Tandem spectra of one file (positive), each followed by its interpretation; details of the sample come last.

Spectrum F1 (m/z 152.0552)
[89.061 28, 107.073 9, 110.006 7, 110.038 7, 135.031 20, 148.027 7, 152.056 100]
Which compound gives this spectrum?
Tentative composition C4H10NO5+. A better scan would help confirm this. It comes off at 32 s.

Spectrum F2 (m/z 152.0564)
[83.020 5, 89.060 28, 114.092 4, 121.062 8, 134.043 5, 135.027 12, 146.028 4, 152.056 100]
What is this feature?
Ion formula C5H6N5O+; adduct and structure open. A better scan would help confirm this. It comes off at 33 s.

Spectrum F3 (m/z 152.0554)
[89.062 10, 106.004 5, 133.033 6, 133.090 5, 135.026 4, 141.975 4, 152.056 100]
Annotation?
Ion formula C4H10NO5+; adduct and structure open. A better scan would help confirm this. It comes off at 35 s.

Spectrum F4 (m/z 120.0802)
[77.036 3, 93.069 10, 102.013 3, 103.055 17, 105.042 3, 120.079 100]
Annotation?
Tentative composition C8H10N+. It comes off at 40 s.

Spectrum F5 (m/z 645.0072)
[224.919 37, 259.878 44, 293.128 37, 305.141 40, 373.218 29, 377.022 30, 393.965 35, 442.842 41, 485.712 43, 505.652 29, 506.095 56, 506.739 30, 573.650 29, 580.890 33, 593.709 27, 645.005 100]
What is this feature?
Likely inorganic or metal-containing ion. (p = 0.65). It comes off at 65 s.

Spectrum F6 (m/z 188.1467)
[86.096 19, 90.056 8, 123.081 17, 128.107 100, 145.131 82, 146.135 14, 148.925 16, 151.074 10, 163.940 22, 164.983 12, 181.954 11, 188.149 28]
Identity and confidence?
By mass alone: 86.096 C5H12N+. Often a marker: 86.096 (leucine or isoleucine immonium); isomers are possible. Formula: undetermined. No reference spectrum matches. It comes off at 81 s.

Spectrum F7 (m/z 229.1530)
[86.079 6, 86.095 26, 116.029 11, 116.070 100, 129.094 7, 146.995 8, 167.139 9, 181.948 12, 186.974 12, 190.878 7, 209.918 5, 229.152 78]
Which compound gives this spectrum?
By mass alone: 116.070 C5H10NO2+, 86.095 C5H12N+. Often a marker: 86.095 (leucine or isoleucine immonium); isomers are possible. Formula: undetermined. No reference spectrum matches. It comes off at 115 s.

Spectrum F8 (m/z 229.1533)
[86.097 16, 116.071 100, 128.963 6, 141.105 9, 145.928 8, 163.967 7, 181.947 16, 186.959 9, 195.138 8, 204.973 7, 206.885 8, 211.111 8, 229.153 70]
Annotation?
Ion formula C11H21N2O3+; adduct and structure open. A better scan would help confirm this. It comes off at 116 s.

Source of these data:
Source: Homo sapiens
Acquired on: maXis impact HD
Study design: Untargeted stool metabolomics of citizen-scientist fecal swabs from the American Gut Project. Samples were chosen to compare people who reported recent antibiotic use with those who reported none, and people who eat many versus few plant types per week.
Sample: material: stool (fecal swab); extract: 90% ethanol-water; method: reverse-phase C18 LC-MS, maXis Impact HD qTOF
Dataset: American Gut Phase 1 - Metabolomics
